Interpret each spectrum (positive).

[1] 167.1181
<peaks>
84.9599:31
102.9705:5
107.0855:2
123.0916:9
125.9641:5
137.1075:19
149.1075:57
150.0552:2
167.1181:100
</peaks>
Likely formula C9H14N2O ([M+H]+, ion C9H15N2O+). A better scan would help confirm this. tR 229 s.
Peak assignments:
123.0916 = C7H11N2+ (C2H4O lost)
137.1075 = C8H13N2+ (CH2O lost)
149.1075 = C9H13N2+ (H2O lost)
167.1181 = C9H15N2O+ (precursor)

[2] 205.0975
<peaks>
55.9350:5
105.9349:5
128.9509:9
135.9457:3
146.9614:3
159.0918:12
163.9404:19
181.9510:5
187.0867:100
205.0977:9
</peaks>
Likely formula C11H12N2O2 ([M+H]+, ion C11H13N2O2+). tR 263 s.
Peak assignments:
159.0918 = C10H11N2+ (CH2O2 lost)
187.0867 = C11H11N2O+ (H2O lost)
205.0977 = C11H13N2O2+ (precursor)
Structure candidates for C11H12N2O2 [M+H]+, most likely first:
4-(1H-benzimidazol-2-yl)butanoic acid, O=C(O)CCCc1nc2ccccc2[nH]1 (0.26)
4-(1H-pyrrolo[3,2-c]pyridin-4-yl)butanoic acid, O=C(O)CCCc1nccc2[nH]ccc12 (0.04)
other (0.70)

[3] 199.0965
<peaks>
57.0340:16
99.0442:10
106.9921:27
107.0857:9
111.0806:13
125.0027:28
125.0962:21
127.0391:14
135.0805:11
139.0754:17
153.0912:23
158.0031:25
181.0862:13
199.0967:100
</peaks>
Composition C10H15O4+; not identified further. tR 303 s.
Peak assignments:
57.0340 = C3H5O+ (C7H10O3 lost)
99.0442 = C5H7O2+ (C5H8O2 lost)
107.0857 = C8H11+ (C2H4O4 lost)
111.0806 = C7H11O+ (C3H4O3 lost)
125.0962 = C8H13O+ (C2H2O3 lost)
127.0391 = C6H7O3+ (C4H8O lost)
135.0805 = C9H11O+ (CH2O2 + H2O lost)
139.0754 = C8H11O2+ (C2H4O2 lost)
153.0912 = C9H13O2+ (CH2O2 lost)
181.0862 = C10H13O3+ (H2O lost)
199.0967 = C10H15O4+ (precursor)

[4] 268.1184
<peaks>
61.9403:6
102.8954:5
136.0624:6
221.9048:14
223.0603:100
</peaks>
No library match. Candidate ion formulas, none certain: C13H18NO5+, score 0.17. Neutral losses: C2H7N to 223.0603. tR 316 s.

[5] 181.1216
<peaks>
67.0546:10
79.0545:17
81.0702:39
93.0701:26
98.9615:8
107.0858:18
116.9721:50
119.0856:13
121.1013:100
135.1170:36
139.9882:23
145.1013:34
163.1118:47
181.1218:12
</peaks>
Likely formula C11H16O2 ([M+H]+, ion C11H17O2+). tR 322 s.
Peak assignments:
67.0546 = C5H7+ (C6H10O2 lost)
79.0545 = C6H7+ (C5H10O2 lost)
81.0702 = C6H9+ (C5H8O2 lost)
93.0701 = C7H9+ (C4H8O2 lost)
107.0858 = C8H11+ (C3H6O2 lost)
119.0856 = C9H11+ (C2H6O2 lost)
121.1013 = C9H13+ (C2H4O2 lost)
135.1170 = C10H15+ (CH2O2 lost)
145.1013 = C11H13+ (2 H2O lost)
163.1118 = C11H15O+ (H2O lost)
181.1218 = C11H17O2+ (precursor)

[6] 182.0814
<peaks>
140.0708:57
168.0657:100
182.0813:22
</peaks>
Likely formula C9H11NO3 ([M+H]+, ion C9H12NO3+). Class: Pyridines and derivatives. tR 325 s.
Peak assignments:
140.0708 = C7H10NO2+ (C2H2O lost)
168.0657 = C8H10NO3+ (CH2 lost)
182.0813 = C9H12NO3+ (precursor)

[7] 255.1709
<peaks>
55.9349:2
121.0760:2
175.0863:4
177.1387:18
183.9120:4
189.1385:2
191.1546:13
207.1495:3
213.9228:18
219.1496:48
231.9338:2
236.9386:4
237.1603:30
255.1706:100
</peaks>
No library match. Formula: undetermined. Neutral losses: H2O to 237.1603, 2 H2O to 219.1496, CH2O2 + H2O to 191.1546. tR 343 s.

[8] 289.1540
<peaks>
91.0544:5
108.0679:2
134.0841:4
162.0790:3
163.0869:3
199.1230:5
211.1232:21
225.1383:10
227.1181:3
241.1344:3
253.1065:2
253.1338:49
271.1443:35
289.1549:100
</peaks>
Likely formula C16H20N2O3 ([M+H]+, ion C16H21N2O3+). tR 356 s.
Peak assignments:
91.0544 = C7H7+ (C9H14N2O3 lost)
163.0869 = C9H11N2O+ (C7H10O2 lost)
199.1230 = C13H15N2+ (C3H6O3 lost)
211.1232 = C14H15N2+ (C2H6O3 lost)
225.1383 = C15H17N2+ (CH2O2 + H2O lost)
227.1181 = C14H15N2O+ (C2H6O2 lost)
241.1344 = C15H17N2O+ (CH4O2 lost)
253.1338 = C16H17N2O+ (2 H2O lost)
271.1443 = C16H19N2O2+ (H2O lost)
289.1549 = C16H21N2O3+ (precursor)
Structure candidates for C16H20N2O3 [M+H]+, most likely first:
OCC(O)C(O)Cc1cnc(CCc2ccccc2)cn1 (in silico) (0.14)
OC1Cn2cc(CCCc3ccccc3)nc2C(O)C1O (0.08)
OCC1C(O)C(O)Cc2nc(CCc3ccccc3)cn21 (0.03)
other (0.75)

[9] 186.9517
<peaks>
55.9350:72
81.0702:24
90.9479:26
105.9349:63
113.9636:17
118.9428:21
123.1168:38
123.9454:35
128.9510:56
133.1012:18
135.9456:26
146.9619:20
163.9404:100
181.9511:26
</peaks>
Likely inorganic or metal-containing ion. tR 400 s.

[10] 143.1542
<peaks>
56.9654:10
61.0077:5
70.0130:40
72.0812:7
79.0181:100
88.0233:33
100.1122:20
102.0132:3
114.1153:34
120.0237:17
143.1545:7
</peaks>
Tentative composition C8H19N2+. This spectrum alone may not be enough to confirm it. Some main peaks are unassigned, so the spectrum may be mixed. tR 487 s.

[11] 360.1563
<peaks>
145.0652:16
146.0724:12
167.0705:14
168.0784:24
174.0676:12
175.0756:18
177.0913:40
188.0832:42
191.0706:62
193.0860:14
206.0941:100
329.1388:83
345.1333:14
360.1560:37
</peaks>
Reads as calcium adduct ion (CaC14H28N2O6+). tR 545 s.

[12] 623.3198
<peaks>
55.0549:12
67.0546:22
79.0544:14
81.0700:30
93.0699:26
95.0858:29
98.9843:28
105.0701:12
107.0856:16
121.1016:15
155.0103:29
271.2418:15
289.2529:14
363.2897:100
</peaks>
Probably LPI 20:3, C29H51O12P, as [M+H]+. tR 637 s.
Peak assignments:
55.0549 = C4H7+
67.0546 = C5H7+
79.0544 = C6H7+
81.0700 = C6H9+
93.0699 = C7H9+
95.0858 = C7H11+
98.9843 = H4O4P+
105.0701 = C8H9+
107.0856 = C8H11+
121.1016 = C9H13+
155.0103 = C3H8O5P+
271.2418 = C20H31+
289.2529 = C20H33O+
363.2897 = C23H39O3+

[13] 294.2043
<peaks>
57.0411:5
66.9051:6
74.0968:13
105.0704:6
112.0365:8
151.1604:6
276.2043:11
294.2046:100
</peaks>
[M+Na]+ of C15H29NO3; a weak lead is N-Dodecanoyl-N-methylglycine, CCCCCCCCCCCC(=O)N(C)CC(=O)O or something close to it. tR 655 s.

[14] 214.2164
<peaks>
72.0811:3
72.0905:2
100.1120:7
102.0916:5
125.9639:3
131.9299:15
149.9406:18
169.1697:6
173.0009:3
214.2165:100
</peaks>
Likely formula C13H27NO ([M+H]+, ion C13H28NO+). tR 662 s.

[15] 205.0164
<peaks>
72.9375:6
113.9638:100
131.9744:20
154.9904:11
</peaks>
Likely inorganic or metal-containing ion. tR 856 s.

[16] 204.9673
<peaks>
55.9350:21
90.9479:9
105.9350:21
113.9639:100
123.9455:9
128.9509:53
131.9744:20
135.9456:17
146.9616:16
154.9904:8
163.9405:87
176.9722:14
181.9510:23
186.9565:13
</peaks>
Likely inorganic or metal-containing ion. tR 875 s.

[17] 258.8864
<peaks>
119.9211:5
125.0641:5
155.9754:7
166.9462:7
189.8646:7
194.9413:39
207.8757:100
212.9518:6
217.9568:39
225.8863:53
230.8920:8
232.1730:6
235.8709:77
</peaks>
Reads as iron adduct ion (Fe2C4H5NO5+). tR 881 s.

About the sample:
Mass spectrometer: Q Exactive
Sample metadata: material: Fries; method: reverse phase C18, positive ESI, Q Exactive; extract: methanol-water 1:1
Dataset: Burger ingredients common human diet
Keywords: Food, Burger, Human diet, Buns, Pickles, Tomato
